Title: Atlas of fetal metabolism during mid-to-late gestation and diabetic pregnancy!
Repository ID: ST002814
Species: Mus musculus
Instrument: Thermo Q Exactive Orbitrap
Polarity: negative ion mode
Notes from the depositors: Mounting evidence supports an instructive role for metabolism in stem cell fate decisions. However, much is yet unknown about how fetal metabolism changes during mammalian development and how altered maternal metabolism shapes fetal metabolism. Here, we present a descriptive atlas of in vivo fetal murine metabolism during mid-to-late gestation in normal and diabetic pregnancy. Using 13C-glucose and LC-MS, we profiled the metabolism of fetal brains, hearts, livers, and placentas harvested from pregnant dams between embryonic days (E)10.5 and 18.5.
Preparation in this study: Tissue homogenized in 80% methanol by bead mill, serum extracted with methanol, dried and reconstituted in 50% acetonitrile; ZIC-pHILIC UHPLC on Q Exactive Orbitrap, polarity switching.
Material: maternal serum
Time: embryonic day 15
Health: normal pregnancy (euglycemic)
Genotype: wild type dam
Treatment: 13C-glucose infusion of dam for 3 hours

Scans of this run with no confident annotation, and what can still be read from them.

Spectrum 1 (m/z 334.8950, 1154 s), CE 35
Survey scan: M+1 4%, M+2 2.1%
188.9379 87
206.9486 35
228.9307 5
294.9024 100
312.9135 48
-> Likely inorganic or metal-containing ion.

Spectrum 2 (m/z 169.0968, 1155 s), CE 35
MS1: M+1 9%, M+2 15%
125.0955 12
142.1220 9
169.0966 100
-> Composition C8H13N2O2-; not identified further. A better scan would help confirm this.

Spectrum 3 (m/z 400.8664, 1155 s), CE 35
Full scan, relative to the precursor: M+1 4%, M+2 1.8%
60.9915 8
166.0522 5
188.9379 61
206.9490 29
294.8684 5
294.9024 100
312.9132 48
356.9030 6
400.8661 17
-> Likely inorganic or metal-containing ion.

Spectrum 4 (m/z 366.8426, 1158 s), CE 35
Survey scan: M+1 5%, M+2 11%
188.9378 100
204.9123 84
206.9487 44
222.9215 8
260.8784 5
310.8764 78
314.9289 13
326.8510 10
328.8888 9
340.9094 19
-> Likely inorganic or metal-containing ion.

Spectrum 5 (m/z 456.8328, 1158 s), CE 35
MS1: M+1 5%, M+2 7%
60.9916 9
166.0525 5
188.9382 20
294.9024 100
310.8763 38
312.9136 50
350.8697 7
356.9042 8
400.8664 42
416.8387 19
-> Likely inorganic or metal-containing ion.

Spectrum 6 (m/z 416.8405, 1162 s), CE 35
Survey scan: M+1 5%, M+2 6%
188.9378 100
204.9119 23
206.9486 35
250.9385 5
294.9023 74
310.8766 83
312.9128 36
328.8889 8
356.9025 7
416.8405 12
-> Likely inorganic or metal-containing ion.

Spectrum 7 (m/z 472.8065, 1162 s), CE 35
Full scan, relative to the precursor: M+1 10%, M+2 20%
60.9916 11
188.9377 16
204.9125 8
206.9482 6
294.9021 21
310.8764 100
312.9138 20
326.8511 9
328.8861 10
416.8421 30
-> Likely inorganic or metal-containing ion.

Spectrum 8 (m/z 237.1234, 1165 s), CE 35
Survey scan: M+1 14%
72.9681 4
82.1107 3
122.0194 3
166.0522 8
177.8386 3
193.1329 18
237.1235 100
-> Tentative composition C12H17N2O3-. A better scan would help confirm this.
